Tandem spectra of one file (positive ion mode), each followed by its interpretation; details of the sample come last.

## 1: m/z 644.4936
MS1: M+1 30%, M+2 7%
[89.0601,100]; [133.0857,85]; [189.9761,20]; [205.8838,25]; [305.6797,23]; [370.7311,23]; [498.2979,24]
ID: [M+NH4]+ of C32H66O11; a weak lead is CCCCCCCCCCCCOCCOCCOCCOCCOCCOCCOCCOCCOCCOCCO or something close to it. Class: Organooxygen compounds. (p = 0.63). tR 386 s. Collision energy 30.
Peak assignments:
  m/z 89.0601 C4H9O2+
  m/z 133.0857 C6H13O3+
Candidates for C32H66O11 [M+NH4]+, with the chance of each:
  CCCCCCCCCCCCOCCOCCOCCOCCOCCOCCOCCOCCOCCOCCO (0.63)
  other (0.37)

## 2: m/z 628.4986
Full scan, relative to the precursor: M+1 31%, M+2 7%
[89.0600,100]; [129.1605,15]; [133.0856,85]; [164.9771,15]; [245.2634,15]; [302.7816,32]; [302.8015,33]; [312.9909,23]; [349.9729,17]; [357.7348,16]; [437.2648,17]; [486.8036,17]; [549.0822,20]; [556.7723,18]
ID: Likely formula C32H66O10 ([M+NH4]+, ion C32H70NO10+). Some main peaks are unassigned, so the spectrum may be mixed. tR 384 s. Collision energy 30.

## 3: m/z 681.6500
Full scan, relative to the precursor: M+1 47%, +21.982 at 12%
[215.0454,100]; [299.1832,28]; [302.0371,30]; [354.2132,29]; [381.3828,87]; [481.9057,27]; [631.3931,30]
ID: Ion formula C42H85N2O4+; adduct and structure open. This scan alone may not settle the call. tR 386 s. Collision energy 30.

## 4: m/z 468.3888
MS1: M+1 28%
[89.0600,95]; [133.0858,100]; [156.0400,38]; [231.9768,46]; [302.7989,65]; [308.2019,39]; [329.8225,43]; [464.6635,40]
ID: Ion formula probably C24H54NO7+. Some main peaks are unassigned, so the spectrum may be mixed. tR 383 s. Collision energy 30.

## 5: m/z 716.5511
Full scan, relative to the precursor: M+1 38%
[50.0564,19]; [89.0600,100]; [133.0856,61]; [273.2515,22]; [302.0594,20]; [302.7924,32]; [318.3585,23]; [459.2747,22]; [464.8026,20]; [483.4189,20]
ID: Ion formula probably C36H78NO12+. tR 383 s. Collision energy 30.

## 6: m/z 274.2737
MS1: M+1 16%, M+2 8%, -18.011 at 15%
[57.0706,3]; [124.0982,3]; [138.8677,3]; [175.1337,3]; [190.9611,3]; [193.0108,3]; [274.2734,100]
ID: Ion formula probably C16H36NO2+. tR 384 s. Collision energy 30.

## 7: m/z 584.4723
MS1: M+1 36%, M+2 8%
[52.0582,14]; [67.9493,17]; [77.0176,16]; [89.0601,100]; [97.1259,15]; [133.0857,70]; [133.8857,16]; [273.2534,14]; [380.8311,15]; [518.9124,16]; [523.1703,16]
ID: Ion formula probably C30H66NO9+. (p = 0.69). tR 384 s. Collision energy 30.
Peak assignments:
  m/z 89.0601 C4H9O2+
  m/z 133.0857 C6H13O3+
Candidates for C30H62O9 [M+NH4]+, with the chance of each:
  CCCCCCCCCCCCCCOCCOCCOCCOCCOCCOCCOCCOCCO (0.39)
  CCCCCCCCOCCOCCOCCOCCOCCOCCOCCOCCOCCCCCC (0.04)
  CCCCCCCOCCOCCOCCOCCOCCOCCOCCOCCOCCCCCCC (0.03)
  other (0.54)

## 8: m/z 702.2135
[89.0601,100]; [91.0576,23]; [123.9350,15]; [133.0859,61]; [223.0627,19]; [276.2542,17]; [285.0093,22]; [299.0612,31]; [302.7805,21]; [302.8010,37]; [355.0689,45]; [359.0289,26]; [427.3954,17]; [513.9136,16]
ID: No formula scored well. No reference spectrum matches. The spectrum may be mixed. tR 384 s. Collision energy 30.

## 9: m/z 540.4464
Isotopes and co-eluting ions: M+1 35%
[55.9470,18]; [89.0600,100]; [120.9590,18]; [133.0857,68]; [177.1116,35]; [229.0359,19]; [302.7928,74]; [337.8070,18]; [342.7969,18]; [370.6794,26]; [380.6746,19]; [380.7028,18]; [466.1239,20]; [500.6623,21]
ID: Ion formula probably C28H62NO8+. The call may need more than this one scan. Some main peaks are unassigned, so the spectrum may be mixed. tR 385 s. Collision energy 30.

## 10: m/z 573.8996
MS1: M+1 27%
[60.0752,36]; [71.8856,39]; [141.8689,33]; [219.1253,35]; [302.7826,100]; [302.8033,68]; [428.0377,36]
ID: Likely inorganic or metal-containing ion. (p = 0.65). tR 385 s. Collision energy 30.

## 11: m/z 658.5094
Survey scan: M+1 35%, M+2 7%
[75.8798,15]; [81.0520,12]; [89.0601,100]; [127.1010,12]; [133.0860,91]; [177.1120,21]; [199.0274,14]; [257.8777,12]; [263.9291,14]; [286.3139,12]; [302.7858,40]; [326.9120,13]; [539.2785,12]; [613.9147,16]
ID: Likely formula C33H68O11 ([M+NH4]+, ion C33H72NO11+). (p = 0.74). tR 382 s. Collision energy 30.
Peak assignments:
  m/z 89.0601 C4H9O2+
  m/z 133.0860 C6H13O3+
  m/z 177.1120 C8H17O4+
Candidates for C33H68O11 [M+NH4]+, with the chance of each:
  C13-Alcohol-10-ethoxylate, CCCCCCCCCCCCCOCCOCCOCCOCCOCCOCCOCCOCCOCCOCCO (0.14)
  other (0.86)

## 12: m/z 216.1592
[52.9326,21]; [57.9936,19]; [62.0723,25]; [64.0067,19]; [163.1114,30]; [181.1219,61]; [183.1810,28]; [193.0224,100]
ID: Ion formula probably C11H22NO3+. The spectrum may be mixed. tR 381 s. Collision energy 30.

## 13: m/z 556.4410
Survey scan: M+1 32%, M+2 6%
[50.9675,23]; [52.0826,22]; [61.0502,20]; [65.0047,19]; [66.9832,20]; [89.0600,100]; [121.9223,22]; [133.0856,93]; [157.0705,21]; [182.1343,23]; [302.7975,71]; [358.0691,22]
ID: Ion formula probably C28H62NO9+. Some main peaks are unassigned, so the spectrum may be mixed. tR 385 s. Collision energy 30.

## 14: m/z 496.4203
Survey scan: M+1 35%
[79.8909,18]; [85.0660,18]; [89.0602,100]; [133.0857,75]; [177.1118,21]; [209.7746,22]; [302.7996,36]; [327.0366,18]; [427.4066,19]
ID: Ion formula probably C26H58NO7+. The call may need more than this one scan. (p = 0.82). tR 387 s. Collision energy 30.
Peak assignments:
  m/z 85.0660 C5H9O+
Candidates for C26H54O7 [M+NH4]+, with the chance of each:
  3,6,9,12,15,18-Hexaoxadotriacontan-1-ol, CCCCCCCCCCCCCCOCCOCCOCCOCCOCCOCCO (0.20)
  CCCCCCCCCCCCC(C)OCCOCCOCCOCCOCCOCCO (in silico) (0.03)
  other (0.77)

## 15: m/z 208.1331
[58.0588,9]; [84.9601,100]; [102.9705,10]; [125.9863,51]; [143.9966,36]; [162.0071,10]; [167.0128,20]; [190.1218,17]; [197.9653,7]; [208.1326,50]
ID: Ion formula probably C12H18NO2+. The call may need more than this one scan. Some main peaks are unassigned, so the spectrum may be mixed. The spectrum may be mixed. tR 383 s. Collision energy 30.

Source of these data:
Acquired on: Thermo Q Exactive HF-X Orbitrap
Preparation in this study: Cells treated 24 h, MTBE/methanol lipid extraction with SPLASH LIPIDOMIX internal standard; reversed phase C30 LC, Q Exactive HF-X, polarity switching, MS 200-1400 m/z.
Method: data-dependent MS2, positive mode
Run type: pooled QC
Sample: material: Hep3B Cells; chromatography: Reversed phase; Thermo Accucore C30 (150 x 2.1mm,2.6um)
Title: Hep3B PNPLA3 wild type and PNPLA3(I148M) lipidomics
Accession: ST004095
